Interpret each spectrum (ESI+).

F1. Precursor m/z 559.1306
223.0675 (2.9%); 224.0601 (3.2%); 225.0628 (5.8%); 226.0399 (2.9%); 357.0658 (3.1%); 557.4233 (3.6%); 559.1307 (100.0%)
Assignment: Likely siloxane background ion. This scan alone may not settle the call. Eluted at 9.0 min.

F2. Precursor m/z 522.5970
221.1159 (4.0%); 298.3470 (4.4%) "C20H44N+"; 522.5980 (100.0%) "precursor"
Assignment: Best ion formula, uncertain: C36H76N+. This scan alone may not settle the call. Eluted at 9.1 min.

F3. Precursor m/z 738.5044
120.9671 (8.7%); 164.0075 (31.8%) "C2H8NNaO4P+"; 184.0745 (24.0%); 304.2633 (100.0%) "C20H34NO+"; 305.2649 (28.0%); 306.2791 (88.8%) "C20H36NO+"; 337.2709 (11.4%) "C19H38NaO3+"; 461.2008 (7.5%); 575.5027 (13.1%); 597.4881 (15.6%); 601.5197 (52.3%); 602.5238 (18.2%); 695.4655 (8.9%) "C37H69NaO8P+ (loss of C2H5N)"; 738.5014 (10.8%) "precursor"
Assignment: Best ion formula, uncertain: C39H74NNaO8P+. Eluted at 9.2 min.

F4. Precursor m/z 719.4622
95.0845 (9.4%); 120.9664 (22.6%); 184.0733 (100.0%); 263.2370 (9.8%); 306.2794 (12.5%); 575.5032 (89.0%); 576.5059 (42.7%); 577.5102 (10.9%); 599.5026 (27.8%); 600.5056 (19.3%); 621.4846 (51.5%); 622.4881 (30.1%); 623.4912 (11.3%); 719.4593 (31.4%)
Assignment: Mass differences fit H3PO4 to 621.4846. Eluted at 9.4 min.

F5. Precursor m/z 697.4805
95.0853 (13.0%) "C7H11+"; 109.0994 (5.5%); 135.1184 (4.4%); 137.1315 (6.1%); 147.1183 (4.3%); 155.0104 (8.3%) "C3H8O5P+"; 161.1339 (5.0%); 245.2279 (6.8%); 263.2390 (15.2%); 337.2733 (21.0%) "C21H37O3+"; 338.2766 (5.6%); 599.5032 (100.0%) "C39H67O4+ (loss of H3PO4)"; 600.5057 (42.9%); 601.5133 (12.0%)
Assignment: A weak lead: PA 36:4, C39H69O8P, [M+H]+. This scan alone may not settle the call. Eluted at 9.6 min.

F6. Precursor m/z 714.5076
184.0735 (24.5%) "C5H15NO4P+"; 280.2646 (85.8%) "C18H34NO+"; 304.2640 (100.0%) "C20H34NO+"; 305.2667 (21.4%); 306.2793 (52.7%) "C20H36NO+"; 307.2867 (13.5%); 313.2776 (12.7%) "C22H35N+•"; 339.2859 (10.2%); 439.2234 (9.9%); 575.5091 (75.1%); 576.5087 (17.9%); 599.5016 (62.3%); 600.5117 (14.4%) "C35H71NO4P+"; 621.4858 (57.0%) "C34H70O7P+ (loss of C5H3NO)"
Assignment: Best ion formula, uncertain: C39H73NO8P+. This ion alone may not settle the call. Eluted at 9.7 min.

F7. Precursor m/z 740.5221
184.0732 (5.8%) "C5H15NO4P+"; 306.2797 (100.0%) "C20H36NO+"; 307.2830 (23.1%); 337.2741 (10.9%) "C21H37O3+"
Assignment: [M+H]+ of C41H74NO8P; probably LNAPE 18:2/N-18:2, CCCCCC=CCC=CCCCCCCCC(=O)NCCOP(=O)(O)OCC(O)COC(=O)CCCCCCCC=CCC=CCCCCC or a near isomer. Eluted at 9.7 min.
Structure candidates for C41H74NO8P [M+H]+, most likely first: LNAPE 18:2/N-18:2, CCCCCC=CCC=CCCCCCCCC(=O)NCCOP(=O)(O)OCC(O)COC(=O)CCCCCCCC=CCC=CCCCCC: 0.74 | none of these: 0.26

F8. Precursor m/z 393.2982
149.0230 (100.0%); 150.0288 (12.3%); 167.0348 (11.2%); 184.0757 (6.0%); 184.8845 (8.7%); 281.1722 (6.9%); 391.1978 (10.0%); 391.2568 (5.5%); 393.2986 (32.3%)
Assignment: C22H42NaO4+; most likely C22H42O4 as [M+Na]+. No structure assigned. Eluted at 9.8 min.

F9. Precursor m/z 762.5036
120.9659 (10.1%); 184.0734 (80.2%); 185.0764 (5.9%); 337.2738 (16.2%) "C21H37O3+"; 426.2392 (18.0%); 427.2409 (4.4%); 439.2228 (4.7%); 457.2328 (100.0%) "C21H39NaO7P+"; 458.2364 (23.2%); 762.5037 (15.2%) "precursor"
Assignment: Composition C41H74NNaO8P+; not identified further. Eluted at 9.8 min.

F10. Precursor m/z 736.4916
306.2795 (100.0%) "C20H36NO+"; 307.2828 (12.3%); 337.2735 (12.3%) "C21H37O3+"
Assignment: [M+H]+ of C41H70NO8P; a weak lead is CCC=CCC=CCC=CCC=CCCCCC(=O)OCC(O)COP(=O)(O)OCCNC(=O)CCCCCCCC=CCC=CCCCCC or something close to it. Eluted at 9.9 min.
Structure candidates for C41H70NO8P [M+H]+, most likely first: CCC=CCC=CCC=CCC=CCCCCC(=O)OCC(O)COP(=O)(O)OCCNC(=O)CCCCCCCC=CCC=CCCCCC: 0.42 | none of these: 0.58

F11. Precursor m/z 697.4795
93.0707 (5.3%) "C7H9+"; 95.0859 (14.1%) "C7H11+"; 107.0825 (5.0%); 109.1018 (4.9%) "C8H13+"; 121.1022 (4.6%) "C9H13+"; 123.1172 (4.6%) "C9H15+"; 135.1168 (5.1%) "C10H15+"; 263.2365 (18.2%) "C18H31O+"; 264.2389 (5.1%); 282.2784 (5.7%); 337.2758 (22.7%); 599.5027 (100.0%) "C39H67O4+ (loss of H3PO4)"; 600.5078 (40.6%); 601.5057 (8.2%)
Assignment: A weak lead: PA 36:4, C39H69O8P, [M+H]+. Eluted at 10.1 min.

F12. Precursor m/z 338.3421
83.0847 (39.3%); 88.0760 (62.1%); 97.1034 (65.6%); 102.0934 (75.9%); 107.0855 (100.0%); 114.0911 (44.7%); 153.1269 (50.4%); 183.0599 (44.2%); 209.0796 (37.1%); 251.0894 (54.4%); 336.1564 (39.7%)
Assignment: C22H44NO+; most likely C22H43NO as [M+H]+. No structure assigned. Eluted at 10.3 min.

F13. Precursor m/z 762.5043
184.0734 (21.5%); 337.2748 (9.9%) "C21H37O3+"; 426.2379 (4.2%) "C20H38NNaO5P+"; 439.2206 (5.9%); 457.2326 (100.0%) "C21H39NaO7P+"; 458.2373 (23.0%); 459.2387 (4.4%); 762.5045 (12.0%) "precursor"
Assignment: [M+Na]+ of C41H74NO8P; a weak lead is LNAPE 18:2/N-18:2, CCCCCC=CCC=CCCCCCCCC(=O)NCCOP(=O)(O)OCC(O)COC(=O)CCCCCCCC=CCC=CCCCCC or something close to it. Class: Glycerophospholipids. Eluted at 10.4 min.
Structure candidates for C41H74NO8P [M+Na]+, most likely first: LNAPE 18:2/N-18:2, CCCCCC=CCC=CCCCCCCCC(=O)NCCOP(=O)(O)OCC(O)COC(=O)CCCCCCCC=CCC=CCCCCC: 0.67 | none of these: 0.33

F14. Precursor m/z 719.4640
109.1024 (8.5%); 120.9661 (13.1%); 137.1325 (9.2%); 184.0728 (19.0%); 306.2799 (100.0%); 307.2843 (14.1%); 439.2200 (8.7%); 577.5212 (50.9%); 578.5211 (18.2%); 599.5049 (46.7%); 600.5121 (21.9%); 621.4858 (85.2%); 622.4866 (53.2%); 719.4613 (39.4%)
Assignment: Best ion formula, uncertain: C39H69NaO8P+. Eluted at 10.5 min.

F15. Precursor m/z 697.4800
109.1006 (6.0%) "C8H13+"; 175.1490 (7.6%) "C13H19+"; 181.0832 (6.2%); 263.2372 (12.3%) "C18H31O+"; 264.2429 (6.3%); 337.2712 (13.8%); 535.2969 (7.4%); 591.3637 (8.4%); 597.4789 (15.4%); 599.5020 (100.0%) "C39H67O4+ (loss of H3PO4)"; 600.5090 (54.6%) "C39H68O4+•"; 601.5117 (9.8%); 602.5175 (6.3%); 695.4562 (6.6%)
Assignment: C39H70O8P+; most likely C39H69O8P as [M+H]+. No structure assigned. This scan alone may not settle the call. Eluted at 10.6 min.

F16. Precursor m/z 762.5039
120.9663 (4.5%); 184.0738 (39.0%); 195.0027 (7.9%) "C3H9NaO6P+"; 337.2734 (8.2%) "C21H37O3+"; 426.2346 (6.8%); 457.2327 (100.0%) "C21H39NaO7P+"; 458.2352 (27.6%); 459.2367 (5.8%); 762.5056 (12.7%) "precursor"
Assignment: C41H74NNaO8P+; most likely C41H74NO8P as [M+Na]+. No structure assigned. Eluted at 10.9 min.
Structure candidates for C41H74NO8P [M+Na]+, most likely first: LNAPE 18:2/N-18:2, CCCCCC=CCC=CCCCCCCCC(=O)NCCOP(=O)(O)OCC(O)COC(=O)CCCCCCCC=CCC=CCCCCC: 0.30 | none of these: 0.70

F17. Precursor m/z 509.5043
226.2171 (10.3%) "C14H28NO+"; 253.2640 (9.7%) "C16H33N2+"; 254.2480 (91.8%) "C16H32NO+"; 255.2503 (15.0%); 271.2744 (16.0%) "C16H35N2O+"; 281.2955 (14.2%) "C18H37N2+"; 282.2794 (100.0%) "C18H36NO+"; 283.2816 (16.0%); 299.3052 (13.7%) "C18H39N2O+"; 310.3115 (14.7%) "C20H40NO+"; 507.3273 (10.2%); 509.5030 (5.0%) "precursor"
Assignment: [M+H]+ of C32H64N2O2; a weak lead is N-[2-(tetradecanoylamino)ethyl]hexadecanamide, CCCCCCCCCCCCCCCC(=O)NCCNC(=O)CCCCCCCCCCCCC or something close to it. Eluted at 11.1 min.
Structure candidates for C32H64N2O2 [M+H]+, most likely first: N-[2-(tetradecanoylamino)ethyl]hexadecanamide, CCCCCCCCCCCCCCCC(=O)NCCNC(=O)CCCCCCCCCCCCC: 0.50 | none of these: 0.50

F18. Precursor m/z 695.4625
120.9659 (19.3%); 123.0397 (13.6%); 123.1167 (14.2%) "C9H15+"; 223.0944 (13.4%) "C10H16NaO4+"; 263.2343 (13.1%) "C16H32NaO+"; 439.2227 (11.6%) "C21H37NaO6P+"; 575.5039 (61.7%) "C35H68NaO4+"; 576.5070 (22.2%); 577.5090 (15.8%); 597.4850 (100.0%) "C37H66NaO4+ (loss of H3PO4)"; 598.4890 (30.4%); 601.5273 (16.2%); 693.4557 (10.1%); 695.4686 (40.3%) "precursor"
Assignment: C37H69NaO8P+; most likely C37H69O8P as [M+Na]+. No structure assigned. Eluted at 11.6 min.

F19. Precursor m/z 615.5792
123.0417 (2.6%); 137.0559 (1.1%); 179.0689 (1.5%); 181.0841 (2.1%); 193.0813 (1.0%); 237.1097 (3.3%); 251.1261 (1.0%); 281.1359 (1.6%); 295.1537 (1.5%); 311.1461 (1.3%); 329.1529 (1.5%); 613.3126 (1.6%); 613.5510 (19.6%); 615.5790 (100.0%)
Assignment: Best ion formula, uncertain: C38H76N2NaO2+. This ion alone may not settle the call. Eluted at 11.7 min.

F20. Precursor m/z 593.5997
123.0411 (5.5%); 309.3270 (14.4%) "C20H41N2+"; 310.3115 (100.0%) "C20H40NO+"; 311.3126 (16.4%); 312.3211 (5.7%); 327.3386 (33.6%) "C20H43N2O+"; 328.3393 (7.5%); 591.3019 (5.3%); 591.3674 (6.8%); 593.5963 (5.8%) "precursor"
Assignment: Best ion formula, uncertain: C38H77N2O2+. This scan alone may not settle the call. Eluted at 11.8 min.
Structure candidates for C38H76N2O2 [M+H]+, most likely first: CCCCCCCCCCCCCCCCCC(=O)NCCNC(=O)CCCCCCCCCCCCCCCCC: 0.27 | CC(C)CCCCCCCCCCCCCCC(=O)NCCNC(=O)CCCCCCCCCCCCCCC(C)C: 0.07 | none of these: 0.66

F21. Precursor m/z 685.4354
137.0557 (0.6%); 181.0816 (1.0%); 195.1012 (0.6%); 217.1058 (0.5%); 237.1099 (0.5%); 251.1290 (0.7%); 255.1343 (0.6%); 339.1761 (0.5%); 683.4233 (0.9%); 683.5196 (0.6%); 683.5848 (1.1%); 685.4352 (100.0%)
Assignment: Composition C42H63NaO4P+; not identified further. This ion alone may not settle the call. Eluted at 11.8 min.

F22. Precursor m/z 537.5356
281.2957 (19.5%) "C18H37N2+"; 282.2798 (100.0%) "C18H36NO+"; 283.2828 (20.8%); 299.3066 (19.2%) "C18H39N2O+"; 300.3094 (4.5%)
Assignment: [M+H]+ of C34H68N2O2; a weak lead is N-[2-(hexadecanoylamino)ethyl]hexadecanamide, CCCCCCCCCCCCCCCC(=O)NCCNC(=O)CCCCCCCCCCCCCCC or something close to it. Class: Fatty Acyls. Eluted at 11.9 min.
Structure candidates for C34H68N2O2 [M+H]+, most likely first: N-[2-(hexadecanoylamino)ethyl]hexadecanamide, CCCCCCCCCCCCCCCC(=O)NCCNC(=O)CCCCCCCCCCCCCCC: 0.68 | none of these: 0.32

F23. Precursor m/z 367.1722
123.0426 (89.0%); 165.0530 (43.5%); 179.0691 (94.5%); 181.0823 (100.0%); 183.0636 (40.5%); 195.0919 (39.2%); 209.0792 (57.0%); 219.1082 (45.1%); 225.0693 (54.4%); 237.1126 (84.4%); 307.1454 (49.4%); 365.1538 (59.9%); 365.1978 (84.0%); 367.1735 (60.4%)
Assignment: Best ion formula, uncertain: C17H28NaO7+. The call may need more than this one scan. Eluted at 12.1 min.

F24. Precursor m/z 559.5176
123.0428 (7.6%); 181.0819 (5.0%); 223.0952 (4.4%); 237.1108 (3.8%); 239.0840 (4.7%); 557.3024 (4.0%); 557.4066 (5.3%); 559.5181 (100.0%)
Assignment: Composition C34H68N2NaO2+; not identified further. This ion alone may not settle the call. Eluted at 12.3 min.

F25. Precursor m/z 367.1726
123.0408 (86.0%) "C5H8NaO2+"; 179.0684 (64.4%) "C8H12NaO3+"; 179.1018 (39.4%); 181.0847 (75.4%); 193.0827 (100.0%) "C9H14NaO3+"; 195.0989 (34.1%) "C9H16NaO3+"; 209.0780 (49.6%) "C9H14NaO4+"; 223.0943 (65.5%) "C10H16NaO4+"; 237.1112 (78.4%) "C13H17O4+"; 293.1336 (34.5%); 307.1627 (71.6%); 365.1614 (39.8%); 365.2000 (71.2%); 367.1707 (46.2%) "precursor"
Assignment: Best ion formula, uncertain: C17H28NaO7+. The call may need more than this one scan. Eluted at 12.6 min.

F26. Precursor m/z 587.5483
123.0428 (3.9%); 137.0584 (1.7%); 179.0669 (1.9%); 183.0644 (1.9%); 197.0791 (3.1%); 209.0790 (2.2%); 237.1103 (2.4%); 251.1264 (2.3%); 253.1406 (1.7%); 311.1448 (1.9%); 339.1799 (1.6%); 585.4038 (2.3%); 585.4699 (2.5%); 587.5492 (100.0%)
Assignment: Composition C36H72N2NaO2+; not identified further. This ion alone may not settle the call. Eluted at 13.0 min.

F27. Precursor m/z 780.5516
86.0966 (7.8%) "C5H12N+"; 146.9817 (94.9%) "C2H5NaO4P+"; 184.0736 (58.7%); 461.2065 (5.1%); 465.2396 (4.0%) "C23H39NaO6P+"; 575.5046 (33.6%) "C37H67O4+"; 576.5048 (13.2%); 597.4861 (81.0%); 598.4891 (34.0%); 599.4920 (8.6%); 721.4792 (67.4%) "C39H71NaO8P+ (loss of C3H9N)"; 722.4802 (30.5%); 723.4809 (8.0%); 780.5505 (100.0%) "precursor"
Assignment: C42H80NNaO8P+; most likely C42H80NO8P as [M+Na]+. No structure assigned. Eluted at 13.1 min.

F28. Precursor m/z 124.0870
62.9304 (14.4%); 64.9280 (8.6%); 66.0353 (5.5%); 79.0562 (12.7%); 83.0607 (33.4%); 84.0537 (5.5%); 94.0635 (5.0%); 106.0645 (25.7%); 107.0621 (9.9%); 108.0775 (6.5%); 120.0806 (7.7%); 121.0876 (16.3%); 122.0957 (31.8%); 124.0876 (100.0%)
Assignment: Composition C6H10N3+; not identified further. Eluted at 13.2 min.

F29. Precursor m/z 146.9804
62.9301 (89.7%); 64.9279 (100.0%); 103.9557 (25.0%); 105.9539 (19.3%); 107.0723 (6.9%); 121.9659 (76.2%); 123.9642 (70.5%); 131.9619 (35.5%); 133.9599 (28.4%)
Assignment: Likely inorganic or metal-containing ion. Eluted at 13.2 min.

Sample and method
Source given for the study: food metagenome
MS platform: maXis
Run details: material: food and beverage; method: C18 RP-UHPLC, Bruker maXis Impact Q-TOF, positive mode LC-MS/MS; extract: ethanol
Data set: Global Foodomics dataset 3500
